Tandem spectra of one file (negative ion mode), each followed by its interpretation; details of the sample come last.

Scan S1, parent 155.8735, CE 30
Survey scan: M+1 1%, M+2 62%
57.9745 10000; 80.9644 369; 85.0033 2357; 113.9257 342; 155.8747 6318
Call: Reads as inorganic or metal-containing ion. RT 10.1 min.

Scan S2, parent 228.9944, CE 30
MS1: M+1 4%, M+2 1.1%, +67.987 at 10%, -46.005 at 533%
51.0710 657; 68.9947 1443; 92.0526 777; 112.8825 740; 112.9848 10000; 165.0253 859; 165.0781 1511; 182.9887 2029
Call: Tentative composition C4H3F6O4-. This scan alone may not settle the call. RT 10.1 min.

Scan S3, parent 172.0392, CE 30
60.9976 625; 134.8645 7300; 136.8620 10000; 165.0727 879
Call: Reads as inorganic or metal-containing ion. The spectrum may be mixed. RT 10.1 min.

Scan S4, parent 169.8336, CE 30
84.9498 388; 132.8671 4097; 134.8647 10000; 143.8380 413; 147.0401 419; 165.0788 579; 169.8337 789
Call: Reads as inorganic or metal-containing ion. RT 10.1 min.

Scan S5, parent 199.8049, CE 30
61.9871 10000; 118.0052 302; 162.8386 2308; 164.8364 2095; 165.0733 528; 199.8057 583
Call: Reads as inorganic or metal-containing ion. This scan alone may not settle the call. The spectrum may be mixed. RT 10.0 min.

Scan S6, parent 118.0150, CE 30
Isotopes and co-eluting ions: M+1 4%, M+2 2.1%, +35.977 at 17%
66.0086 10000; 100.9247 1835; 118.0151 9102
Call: Tentative composition C3H4NO4-. This scan alone may not settle the call. RT 9.9 min.

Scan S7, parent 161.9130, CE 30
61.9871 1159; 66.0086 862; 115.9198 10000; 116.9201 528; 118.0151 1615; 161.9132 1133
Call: Reads as inorganic or metal-containing ion. RT 9.9 min.

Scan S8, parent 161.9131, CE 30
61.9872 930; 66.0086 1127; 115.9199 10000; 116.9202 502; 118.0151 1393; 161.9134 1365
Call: Reads as inorganic or metal-containing ion. RT 10.1 min.

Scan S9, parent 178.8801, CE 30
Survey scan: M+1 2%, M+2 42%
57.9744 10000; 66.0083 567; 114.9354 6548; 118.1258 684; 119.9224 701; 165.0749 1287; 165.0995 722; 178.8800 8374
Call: Reads as inorganic or metal-containing ion. This scan alone may not settle the call. RT 10.0 min.

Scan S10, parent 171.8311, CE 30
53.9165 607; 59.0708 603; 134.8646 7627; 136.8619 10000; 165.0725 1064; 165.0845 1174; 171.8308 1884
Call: Reads as inorganic or metal-containing ion. The spectrum may be mixed. RT 10.1 min.

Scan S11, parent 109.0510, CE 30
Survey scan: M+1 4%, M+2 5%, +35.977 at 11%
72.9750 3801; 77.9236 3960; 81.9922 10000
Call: Tentative composition C3H9O4-. This scan alone may not settle the call. RT 9.9 min.

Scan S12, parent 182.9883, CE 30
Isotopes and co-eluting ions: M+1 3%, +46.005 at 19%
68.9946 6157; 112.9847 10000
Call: The ion is C3HF6O2-. RT 10.1 min.

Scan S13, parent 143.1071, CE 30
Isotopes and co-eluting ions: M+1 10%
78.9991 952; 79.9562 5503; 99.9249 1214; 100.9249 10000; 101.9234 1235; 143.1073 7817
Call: Reads as inorganic or metal-containing ion. RT 10.1 min.

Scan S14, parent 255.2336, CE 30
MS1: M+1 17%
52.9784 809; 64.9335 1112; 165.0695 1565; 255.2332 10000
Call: Tentative composition C16H31O2-. RT 10.0 min.

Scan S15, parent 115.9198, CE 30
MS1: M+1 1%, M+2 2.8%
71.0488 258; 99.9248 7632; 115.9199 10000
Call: Reads as inorganic or metal-containing ion. RT 9.9 min.

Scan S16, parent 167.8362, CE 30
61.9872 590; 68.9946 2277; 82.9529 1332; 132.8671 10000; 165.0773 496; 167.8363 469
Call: Reads as inorganic or metal-containing ion. RT 10.0 min.

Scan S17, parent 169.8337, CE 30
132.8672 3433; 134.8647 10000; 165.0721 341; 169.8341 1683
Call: Reads as inorganic or metal-containing ion. This scan alone may not settle the call. RT 10.0 min.

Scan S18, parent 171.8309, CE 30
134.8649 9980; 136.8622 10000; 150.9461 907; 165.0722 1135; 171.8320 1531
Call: Reads as inorganic or metal-containing ion. The spectrum may be mixed. RT 9.9 min.

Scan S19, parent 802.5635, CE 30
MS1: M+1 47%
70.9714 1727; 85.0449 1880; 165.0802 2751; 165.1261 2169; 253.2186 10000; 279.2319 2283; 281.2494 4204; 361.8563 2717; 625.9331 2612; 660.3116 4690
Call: Tentative composition C43H81NO10P-. This scan alone may not settle the call. RT 10.0 min.

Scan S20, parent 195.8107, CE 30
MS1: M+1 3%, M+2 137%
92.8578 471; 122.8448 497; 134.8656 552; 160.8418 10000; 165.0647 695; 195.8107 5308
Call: Reads as inorganic or metal-containing ion. RT 9.9 min.

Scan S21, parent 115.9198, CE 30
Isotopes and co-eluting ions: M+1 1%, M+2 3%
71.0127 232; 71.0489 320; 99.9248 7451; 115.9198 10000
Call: Reads as inorganic or metal-containing ion. This scan alone may not settle the call. RT 10.0 min.

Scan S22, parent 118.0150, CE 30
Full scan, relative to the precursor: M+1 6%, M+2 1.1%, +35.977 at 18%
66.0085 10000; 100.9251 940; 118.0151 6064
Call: The ion is C3H4NO4-. This scan alone may not settle the call. RT 10.1 min.

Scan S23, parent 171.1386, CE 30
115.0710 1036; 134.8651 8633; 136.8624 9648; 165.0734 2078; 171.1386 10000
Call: Tentative composition C10H19O2-. This scan alone may not settle the call. Some main peaks are unassigned, so the spectrum may be mixed. The spectrum may be mixed. RT 10.0 min.

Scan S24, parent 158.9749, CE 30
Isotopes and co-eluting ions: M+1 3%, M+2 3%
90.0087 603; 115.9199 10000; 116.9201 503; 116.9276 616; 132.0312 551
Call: Reads as inorganic or metal-containing ion. RT 10.0 min.

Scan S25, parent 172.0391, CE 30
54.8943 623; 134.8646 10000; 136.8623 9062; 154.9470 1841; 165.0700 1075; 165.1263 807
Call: Reads as inorganic or metal-containing ion. The spectrum may be mixed. RT 9.9 min.

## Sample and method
Species: Homo sapiens
MS platform: Thermo Q Exactive Orbitrap
Material: cultured cells
Strain: 5637 bladder cancer cell line
Time: 24 h
Method: negative mode, reversed phase
Run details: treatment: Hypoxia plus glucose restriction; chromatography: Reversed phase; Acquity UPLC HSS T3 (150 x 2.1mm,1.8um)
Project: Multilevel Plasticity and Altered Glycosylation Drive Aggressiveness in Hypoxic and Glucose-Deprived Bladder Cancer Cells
